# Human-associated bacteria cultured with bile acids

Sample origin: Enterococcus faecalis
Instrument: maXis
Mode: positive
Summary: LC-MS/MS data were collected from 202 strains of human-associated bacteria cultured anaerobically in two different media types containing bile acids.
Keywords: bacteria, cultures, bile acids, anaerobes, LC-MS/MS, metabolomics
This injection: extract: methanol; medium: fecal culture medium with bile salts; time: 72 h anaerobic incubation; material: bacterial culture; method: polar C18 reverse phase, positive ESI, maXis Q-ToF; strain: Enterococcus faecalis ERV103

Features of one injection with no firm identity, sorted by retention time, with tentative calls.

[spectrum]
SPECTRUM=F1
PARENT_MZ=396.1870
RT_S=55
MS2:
	86.0955  19 [C5H12N+]
	87.0308  5
	88.0386  6 [C3H6NO2+]
	131.0573  13
	132.1009  6 [C6H14NO2+]
	182.1150  13
	184.1311  4
	190.0686  5
	200.1286  88 [C10H18NO3+]
	201.1323  6
	210.1134  9 [C11H16NO3+]
	218.1367  14
	228.1232  30 [C11H18NO4+]
	246.1348  100 [C11H20NO5+]
	247.1362  11
	263.1007  5
	332.1713  12 [C15H26NO7+ (CH2O2 + H2O lost)]
	378.1763  5 [C16H28NO9+ (H2O lost)]
-> Ion C16H30NO10+, likely [M+H]+ of C16H29NO10; structure open. (p = 0.81)

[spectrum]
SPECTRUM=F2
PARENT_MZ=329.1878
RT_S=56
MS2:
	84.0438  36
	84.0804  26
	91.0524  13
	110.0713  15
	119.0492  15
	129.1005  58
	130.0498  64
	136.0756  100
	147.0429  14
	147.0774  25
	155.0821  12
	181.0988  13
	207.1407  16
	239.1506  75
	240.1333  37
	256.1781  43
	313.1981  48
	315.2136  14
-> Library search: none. Formula: undetermined. By mass alone: 130.0498 C5H8NO3+, 84.0804 C5H10N+, 84.0438 C4H6NO+.

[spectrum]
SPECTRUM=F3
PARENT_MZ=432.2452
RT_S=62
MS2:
	86.0581  12
	86.0957  100 [C5H12N+]
	131.0825  17 [C5H11N2O2+]
	133.0608  63 [C4H9N2O3+]
	159.0764  22 [C6H11N2O3+]
	163.0697  15
	166.0570  13
	171.0764  20 [C7H11N2O3+]
	173.1331  12 [C13H17+]
	183.1125  39 [C9H15N2O2+]
	185.1645  60 [C10H21N2O+]
	201.1259  47 [C12H15N3+•]
	203.0640  51 [C5H9N5O4+•]
	203.1044  16 [C11H13N3O+•]
	204.0663  17
	213.1589  41 [C11H21N2O2+]
	220.0927  60 [C7H14N3O5+]
	230.1139  25 [C9H16N3O4+]
-> Ion formula probably C18H34N5O7+. (p = 0.55)

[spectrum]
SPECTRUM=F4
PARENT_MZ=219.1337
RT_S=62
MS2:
	84.0801  19 [C5H10N+]
	86.0955  100 [C5H12N+]
	87.1037  13
	91.0561  9
	99.0234  15
	100.1104  8
	110.0719  14
	118.9221  9
	123.0460  8
	128.0024  8
	128.1053  13
	130.0648  11 [C9H8N+ (H11NO4 lost)]
	132.1010  52 [C6H14NO2+ (C3H5NO2 lost)]
	136.9292  23
	144.0638  19
	162.0118  12
	173.1285  30 [C8H17N2O2+ (CH2O2 lost)]
	176.0331  9
-> Ion C9H19N2O4+, likely [M+H]+ of C9H18N2O4; structure open. Class: Carboxylic acids and derivatives. (p = 0.82).
Chance of each structure for C9H18N2O4 [M+H]+: Serylleucine, CC(C)CC(NC(=O)C(N)CO)C(=O)O (0.21); CC(C)CC(NC(=O)C(O)CN)C(=O)O (0.06); Ser-Ile, CCC(C)C(NC(=O)C(N)CO)C(=O)O (0.04); other (0.69)

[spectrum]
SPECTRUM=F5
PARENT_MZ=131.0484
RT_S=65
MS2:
	77.0375  37
	78.0407  4
	84.0435  4
	84.0790  4
	90.9042  4
	95.0485  24
	103.0545  100 [C8H7+ (CO lost)]
	104.0562  15
	105.0439  18
	116.9743  3
-> Composition C9H7O+; not identified further. This scan alone may not settle the call. (p = 0.94)

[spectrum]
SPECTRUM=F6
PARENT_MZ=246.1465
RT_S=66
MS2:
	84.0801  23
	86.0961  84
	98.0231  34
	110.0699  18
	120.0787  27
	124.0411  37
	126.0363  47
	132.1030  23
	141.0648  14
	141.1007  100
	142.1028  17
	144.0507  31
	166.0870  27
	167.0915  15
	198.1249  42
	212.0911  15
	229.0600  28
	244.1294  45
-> Composition C10H20N3O4+; not identified further. This scan alone may not settle the call.

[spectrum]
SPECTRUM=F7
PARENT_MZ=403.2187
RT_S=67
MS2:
	84.0438  11 [C4H6NO+]
	86.0945  47
	114.0557  10 [C5H8NO2+]
	121.0636  24 [C6H7N3+•]
	130.0495  10 [C5H8NO3+]
	157.1069  15
	159.1070  11
	167.0830  27
	173.1280  18 [C8H17N2O2+]
	185.0918  23 [C8H13N2O3+]
	187.1422  12
	201.1244  19 [C9H17N2O3+]
	203.1020  100 [C8H15N2O4+]
	204.1082  20
	238.1226  17 [C16H16NO+]
	252.1239  38 [C13H18NO4+]
	253.1226  11
	290.1364  21
-> Ion formula probably C17H31N4O7+. (p = 0.53)

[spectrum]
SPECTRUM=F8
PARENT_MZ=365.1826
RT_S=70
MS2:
	84.0437  23 [C4H6NO+]
	84.0793  7
	110.0718  14 [C5H8N3+]
	120.0805  100 [C8H10N+]
	121.0852  22
	130.0508  39 [C5H8NO3+]
	131.0530  6
	147.0755  34 [C5H11N2O3+]
	155.0839  5
	156.0751  8
	172.1072  6 [C7H14N3O2+]
	184.0598  6 [C8H10NO4+]
	186.0905  5 [C12H12NO+]
	191.1179  11 [C11H15N2O+]
	192.0626  6
	201.0865  14 [C8H13N2O4+]
	218.1155  14
	268.1232  5
-> Ion formula probably C17H25N4O5+. (p = 0.58).
Chance of each structure for C17H24N4O5 [M+H]+: Phe-Ala-Gln, CC(NC(=O)C(N)Cc1ccccc1)C(=O)NC(CCC(N)=O)C(=O)O (0.19); Ala-Phe-Gln, CC(N)C(=O)NC(Cc1ccccc1)C(=O)NC(CCC(N)=O)C(=O)O (0.12); Phe-Gln-Ala, CC(NC(=O)C(CCC(N)=O)NC(=O)C(N)Cc1ccccc1)C(=O)O (0.07); other (0.62)

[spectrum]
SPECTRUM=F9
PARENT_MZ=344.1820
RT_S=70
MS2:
	84.0448  20 [C4H6NO+]
	84.0793  36
	86.0966  75 [C5H12N+]
	102.0539  28
	110.0698  22
	116.0703  100 [C5H10NO2+]
	127.0902  19
	129.1019  51 [C6H13N2O+]
	130.0866  13 [C6H12NO2+]
	136.0654  17
	143.0779  16
	165.0983  13
	181.0978  29 [C9H13N2O2+]
	184.1517  14
	201.1230  66 [C9H17N2O3+]
	217.0885  14
	227.1072  37
	269.1228  14
-> Ion C15H26N3O6+, likely [M+H]+ of C15H25N3O6; structure open. (p = 0.70).
Chance of each structure for C15H25N3O6 [M+H]+: Asp-Leu-Pro, CC(C)CC(NC(=O)C(N)CC(=O)O)C(=O)N1CCCC1C(=O)O (0.08); Asp-Ile-Pro, CCC(C)C(NC(=O)C(N)CC(=O)O)C(=O)N1CCCC1C(=O)O (0.06); Glu-Val-Pro, CC(C)C(NC(=O)C(N)CCC(=O)O)C(=O)N1CCCC1C(=O)O (0.05); Leu-Asp-Pro, CC(C)CC(N)C(=O)NC(CC(=O)O)C(=O)N1CCCC1C(=O)O (0.05); other (0.76)

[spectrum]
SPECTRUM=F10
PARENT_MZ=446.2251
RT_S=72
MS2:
	86.0962  44 [C5H12N+]
	87.0980  10
	112.0502  11 [C4H6N3O+]
	129.1008  20
	130.0477  18
	136.0411  11
	148.0626  14 [C6H6N5+]
	152.0560  23
	157.1342  100 [C8H17N2O+]
	158.1396  15
	185.0554  32 [C7H9N2O4+]
	185.1287  30 [C9H17N2O2+]
	185.1664  12
	203.0650  29
	216.0980  13 [C8H14N3O4+]
	217.0845  20 [C11H11N3O2+•]
	228.0525  43 [C10H6N5O2+]
	245.0800  18 [C14H13O4+]
-> Ion C18H32N5O8+, likely [M+H]+ of C18H31N5O8; structure open. This scan alone may not settle the call. (p = 0.77)

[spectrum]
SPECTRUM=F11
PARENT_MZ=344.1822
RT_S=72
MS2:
	84.0440  14 [C4H6NO+]
	84.0811  4
	86.0953  7
	102.0545  29 [C4H8NO2+]
	116.0703  100 [C5H10NO2+]
	130.0512  4
	131.0763  3
	181.0960  4
	201.1237  35 [C9H17N2O3+]
	202.1289  4
	209.0921  7 [C10H13N2O3+]
	227.1022  33 [C10H15N2O4+]
	228.1070  4
	229.1180  7 [C10H17N2O4+]
-> Tentatively Glu-Val-Pro, CC(C)C(NC(=O)C(N)CCC(=O)O)C(=O)N1CCCC1C(=O)O or a related isomer (C15H25N3O6, [M+H]+). (p = 0.54).
Chance of each structure for C15H25N3O6 [M+H]+: Glu-Val-Pro, CC(C)C(NC(=O)C(N)CCC(=O)O)C(=O)N1CCCC1C(=O)O (0.54); other (0.46)

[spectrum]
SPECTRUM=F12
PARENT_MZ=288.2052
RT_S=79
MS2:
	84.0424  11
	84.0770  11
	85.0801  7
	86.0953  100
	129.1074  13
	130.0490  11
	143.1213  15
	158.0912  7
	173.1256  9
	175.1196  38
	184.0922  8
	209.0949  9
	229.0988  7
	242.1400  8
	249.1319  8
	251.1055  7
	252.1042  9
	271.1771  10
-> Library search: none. Formula: undetermined.

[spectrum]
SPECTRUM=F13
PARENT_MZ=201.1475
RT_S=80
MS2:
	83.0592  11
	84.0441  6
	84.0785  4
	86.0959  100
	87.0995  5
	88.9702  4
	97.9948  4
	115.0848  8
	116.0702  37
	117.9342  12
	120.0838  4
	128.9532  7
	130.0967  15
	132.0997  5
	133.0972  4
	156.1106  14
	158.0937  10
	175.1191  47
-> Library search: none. Formula: undetermined. By mass alone: 130.0967 C5H12N3O+.

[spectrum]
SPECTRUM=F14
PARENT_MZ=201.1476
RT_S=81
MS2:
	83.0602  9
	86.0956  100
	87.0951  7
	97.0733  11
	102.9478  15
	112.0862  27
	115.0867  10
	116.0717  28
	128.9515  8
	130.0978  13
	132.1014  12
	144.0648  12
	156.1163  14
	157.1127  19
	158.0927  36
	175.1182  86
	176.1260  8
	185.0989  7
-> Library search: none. Formula: undetermined.

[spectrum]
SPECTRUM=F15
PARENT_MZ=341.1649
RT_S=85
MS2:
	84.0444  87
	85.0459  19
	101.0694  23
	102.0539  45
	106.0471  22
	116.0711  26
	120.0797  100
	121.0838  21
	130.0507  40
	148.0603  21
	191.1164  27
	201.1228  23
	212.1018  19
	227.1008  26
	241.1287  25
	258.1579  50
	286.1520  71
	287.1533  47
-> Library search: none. Formula: undetermined. By mass alone: 130.0507 C5H8NO3+, 116.0711 C5H10NO2+, 84.0444 C4H6NO+.

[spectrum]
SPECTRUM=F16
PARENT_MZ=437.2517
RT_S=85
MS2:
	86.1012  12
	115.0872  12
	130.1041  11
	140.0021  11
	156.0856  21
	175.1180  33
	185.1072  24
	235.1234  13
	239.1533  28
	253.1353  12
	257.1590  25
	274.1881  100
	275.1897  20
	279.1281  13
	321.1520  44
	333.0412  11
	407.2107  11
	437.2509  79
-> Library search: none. Formula: undetermined. By mass alone: 115.0872 C5H11N2O+.

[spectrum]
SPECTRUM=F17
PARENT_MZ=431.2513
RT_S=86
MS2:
	86.0963  80 [C5H12N+]
	104.0517  12
	116.0724  11
	120.0806  37 [C8H10N+]
	129.1019  23 [C6H13N2O+]
	132.0807  11 [C9H10N+]
	137.0696  10
	137.1080  11 [C8H13N2+]
	171.1094  12
	181.0944  10
	187.1440  34 [C9H19N2O2+]
	198.0900  17 [C11H10N4+•]
	216.1015  11 [C13H14NO2+]
	217.1181  100 [C9H17N2O4+]
	234.1139  67 [C16H14N2+•]
	262.1100  22
	280.1205  41
	281.1195  24
-> Ion C19H35N4O7+, likely [M+H]+ of C19H34N4O7; structure open. Class: Polypeptides. This scan alone may not settle the call. (p = 0.90).
Chance of each structure for C19H34N4O7 [M+H]+: CC(C)CC(N)C(=O)NC(C(=O)N1CCCC1C(=O)NC(C(=O)O)C(C)O)C(C)O (in silico) (0.06); CCC(C)C(N)C(=O)NC(C(=O)N1CCCC1C(=O)NC(C(=O)O)C(C)O)C(C)O (in silico) (0.05); other (0.89)

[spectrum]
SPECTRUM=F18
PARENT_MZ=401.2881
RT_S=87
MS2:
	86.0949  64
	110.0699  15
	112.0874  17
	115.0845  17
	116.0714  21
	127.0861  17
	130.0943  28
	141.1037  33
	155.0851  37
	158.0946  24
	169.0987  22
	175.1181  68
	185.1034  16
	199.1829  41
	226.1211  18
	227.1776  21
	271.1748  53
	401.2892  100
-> Tentatively isoleucylleucylarginine, CCC(C)C(N)C(=O)NC(CC(C)C)C(=O)NC(CCCN=C(N)N)C(=O)O or a related isomer (C18H36N6O4, [M+H]+).

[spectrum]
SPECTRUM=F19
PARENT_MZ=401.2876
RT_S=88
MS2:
	83.0582  11
	86.0956  60 [C5H12N+]
	112.0868  21 [C5H10N3+]
	115.0858  11 [C5H11N2O+]
	116.0721  19
	130.0969  13 [C5H12N3O+]
	153.0667  12 [C7H9N2O2+]
	156.1102  11
	158.0924  32 [C6H12N3O2+]
	175.1184  100 [C6H15N4O2+]
	176.1226  13
	199.1828  30
	245.1087  10
	259.0514  11
	271.1751  29 [C12H23N4O3+]
	273.0768  12
	366.2461  16
	401.2868  79 [C18H37N6O4+ precursor]
-> [M+H]+ of C18H36N6O4; probably IIR, CCC(C)C(N)C(=O)NC(C(=O)NC(CCCN=C(N)N)C(=O)O)C(C)CC or a near isomer. (p = 0.74).
Chance of each structure for C18H36N6O4 [M+H]+: IIR, CCC(C)C(N)C(=O)NC(C(=O)NC(CCCN=C(N)N)C(=O)O)C(C)CC (0.21); leucylisoleucylarginine, CCC(C)C(NC(=O)C(N)CC(C)C)C(=O)NC(CCCN=C(N)N)C(=O)O (0.15); leucylleucylarginine, CC(C)CC(N)C(=O)NC(CC(C)C)C(=O)NC(CCCN=C(N)N)C(=O)O (0.09); isoleucylleucylarginine, CCC(C)C(N)C(=O)NC(CC(C)C)C(=O)NC(CCCN=C(N)N)C(=O)O (0.05); other (0.50)

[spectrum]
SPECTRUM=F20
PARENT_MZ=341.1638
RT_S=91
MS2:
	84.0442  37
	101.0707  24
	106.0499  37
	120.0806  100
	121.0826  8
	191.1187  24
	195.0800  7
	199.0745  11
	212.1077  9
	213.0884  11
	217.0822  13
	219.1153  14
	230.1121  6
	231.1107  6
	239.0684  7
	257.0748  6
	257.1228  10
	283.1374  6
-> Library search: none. Tentative formulas, best first: C15H25N4O3S+, score 0.16. By mass alone: 120.0806 C8H10N+, 106.0499 C3H8NO3+, 101.0707 C4H9N2O+, 84.0442 C4H6NO+.

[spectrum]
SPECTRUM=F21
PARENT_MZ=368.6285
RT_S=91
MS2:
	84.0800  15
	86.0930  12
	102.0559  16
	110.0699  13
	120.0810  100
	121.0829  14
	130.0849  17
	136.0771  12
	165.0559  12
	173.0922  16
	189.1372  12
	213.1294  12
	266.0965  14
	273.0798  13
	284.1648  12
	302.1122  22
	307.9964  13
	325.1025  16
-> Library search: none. Formula: undetermined. By mass alone: 120.0810 C8H10N+, 84.0800 C5H10N+.

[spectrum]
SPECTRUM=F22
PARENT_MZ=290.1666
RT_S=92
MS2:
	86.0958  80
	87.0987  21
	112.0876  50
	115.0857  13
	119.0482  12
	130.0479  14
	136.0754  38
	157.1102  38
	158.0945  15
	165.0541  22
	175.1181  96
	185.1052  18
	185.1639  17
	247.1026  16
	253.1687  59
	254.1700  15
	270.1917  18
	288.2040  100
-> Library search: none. Formula: undetermined. By mass alone: 86.0958 C5H12N+.

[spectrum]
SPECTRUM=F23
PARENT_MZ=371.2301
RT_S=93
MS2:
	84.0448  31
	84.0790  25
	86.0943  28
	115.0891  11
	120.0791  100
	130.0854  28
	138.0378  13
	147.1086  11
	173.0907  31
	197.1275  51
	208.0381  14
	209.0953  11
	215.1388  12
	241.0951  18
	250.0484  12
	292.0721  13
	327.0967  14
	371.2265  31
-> Composition C17H31N4O5+; not identified further. This scan alone may not settle the call.

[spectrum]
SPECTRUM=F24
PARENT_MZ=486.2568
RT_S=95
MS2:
	86.0968  38 [C5H12N+]
	120.0820  6
	131.1182  12 [C6H15N2O+]
	159.0742  7
	166.0846  10
	173.1267  6
	195.7673  8
	209.0951  8 [C15H13O+]
	225.1249  16 [C14H15N3+•]
	242.1536  9 [C16H20NO+]
	242.7319  6
	245.1136  100 [C10H17N2O5+]
	246.1194  8
	254.0741  6
	276.0374  6
	353.0457  6
	356.1742  7
	363.1402  6
-> Ion formula probably C21H36N5O8+. This scan alone may not settle the call. (p = 0.72)

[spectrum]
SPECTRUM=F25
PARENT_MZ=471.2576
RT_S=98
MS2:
	84.0442  12 [C4H6NO+]
	84.0818  17
	127.0874  67 [C6H11N2O+]
	141.1025  12 [C7H13N2O+]
	143.1177  24 [C7H15N2O+]
	147.0762  12 [C5H11N2O3+]
	155.0818  100 [C7H11N2O2+]
	169.0982  34
	202.0989  12 [C13H14O2+•]
	226.1206  80
	227.1166  12
	228.1347  13 [C10H18N3O3+]
	229.1323  12
	244.1299  46 [C10H18N3O4+]
	245.1247  14 [C9H17N4O4+]
	297.1580  14 [C18H21N2O2+]
	301.1538  42 [C17H21N2O3+]
	410.2099  15
-> Ion formula probably C20H35N6O7+. This scan alone may not settle the call. (p = 0.56)
